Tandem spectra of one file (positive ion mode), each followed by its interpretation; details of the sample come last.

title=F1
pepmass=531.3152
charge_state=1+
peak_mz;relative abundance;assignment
70.065;11;C4H8N+
84.081;36;C5H10N+
86.097;39;C5H12N+
129.102;100;C6H13N2O+
143.118;24;C7H15N2O+
153.031;6;
171.113;10;C8H15N2O2+
192.809;7;
226.120;16;C10H16N3O3+
244.129;16;C10H18N3O4+
353.420;9;
531.315;23;C23H43N6O8+ precursor
END
Ion C23H43N6O8+, likely [M+H]+ of C23H42N6O8; structure open. Class: Carboxylic acids and derivatives. Retention time: 1.1 min.
Structure candidates for C23H42N6O8 [M+H]+, most likely first: CC(C)CC(NC(=O)CN)C(=O)NC(CC(=O)O)C(=O)NC(CCCCN)C(=O)NC(C(=O)O)C(C)C (in silico) 15% | other 85%

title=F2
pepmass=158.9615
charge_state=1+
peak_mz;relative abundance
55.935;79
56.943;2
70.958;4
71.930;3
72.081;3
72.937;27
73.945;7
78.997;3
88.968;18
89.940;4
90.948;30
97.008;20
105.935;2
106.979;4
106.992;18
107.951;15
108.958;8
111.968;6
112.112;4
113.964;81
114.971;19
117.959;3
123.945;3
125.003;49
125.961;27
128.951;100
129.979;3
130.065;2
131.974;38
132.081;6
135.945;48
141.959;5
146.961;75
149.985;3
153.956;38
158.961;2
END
Likely inorganic or metal-containing ion. Retention time: 1.1 min.

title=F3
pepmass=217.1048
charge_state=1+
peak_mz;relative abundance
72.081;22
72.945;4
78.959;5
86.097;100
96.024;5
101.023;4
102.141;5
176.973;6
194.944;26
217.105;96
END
Likely inorganic or metal-containing ion. A better scan would help confirm this. Retention time: 1.1 min.
